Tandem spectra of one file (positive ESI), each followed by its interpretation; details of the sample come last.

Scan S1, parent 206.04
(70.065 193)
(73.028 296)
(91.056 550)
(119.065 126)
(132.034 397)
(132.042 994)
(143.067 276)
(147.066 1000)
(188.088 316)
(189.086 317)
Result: Likely inorganic or metal-containing ion. This scan alone may not settle the call. Confidence 0.78. Retention time: 4.4 min.

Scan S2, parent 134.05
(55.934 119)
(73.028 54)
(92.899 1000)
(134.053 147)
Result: Likely inorganic or metal-containing ion. This scan alone may not settle the call. Confidence 0.78. Retention time: 4.4 min.

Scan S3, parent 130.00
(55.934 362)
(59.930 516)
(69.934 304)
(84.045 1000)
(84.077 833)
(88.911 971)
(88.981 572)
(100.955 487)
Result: Likely inorganic or metal-containing ion. Confidence 0.80. Retention time: 4.3 min.

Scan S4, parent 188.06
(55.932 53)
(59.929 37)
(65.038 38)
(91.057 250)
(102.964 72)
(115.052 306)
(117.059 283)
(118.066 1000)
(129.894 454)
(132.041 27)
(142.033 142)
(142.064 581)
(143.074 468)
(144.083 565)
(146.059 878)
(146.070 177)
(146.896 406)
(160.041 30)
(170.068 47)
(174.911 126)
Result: Likely inorganic or metal-containing ion. This scan alone may not settle the call. Confidence 0.78. Retention time: 4.4 min.

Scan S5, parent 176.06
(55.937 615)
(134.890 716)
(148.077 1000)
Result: Likely inorganic or metal-containing ion. This scan alone may not settle the call. Confidence 0.78. Retention time: 4.4 min.

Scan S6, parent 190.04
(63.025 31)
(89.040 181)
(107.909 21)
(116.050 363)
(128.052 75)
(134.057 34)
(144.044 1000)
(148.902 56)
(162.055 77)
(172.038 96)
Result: Likely inorganic or metal-containing ion. This scan alone may not settle the call. Confidence 0.78. Retention time: 4.4 min.

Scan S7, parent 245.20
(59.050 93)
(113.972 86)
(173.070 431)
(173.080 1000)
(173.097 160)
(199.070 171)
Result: Likely inorganic or metal-containing ion. This scan alone may not settle the call. Confidence 0.78. Retention time: 4.4 min.

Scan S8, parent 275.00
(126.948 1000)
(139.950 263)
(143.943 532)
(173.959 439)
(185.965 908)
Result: Likely inorganic or metal-containing ion. Confidence 0.80. Retention time: 4.4 min.

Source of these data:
Sample origin: Mus musculus
Instrument: ABI Sciex 5600 TripleTOF
Sample metadata: material: serum; genotype: Ahr heterozygous (Ahr+/-); treatment: none (chow diet); chromatography: Reversed phase; ACQUITY UPLC BEH C18 (100 x 2.1mm,1.7um)
Dataset: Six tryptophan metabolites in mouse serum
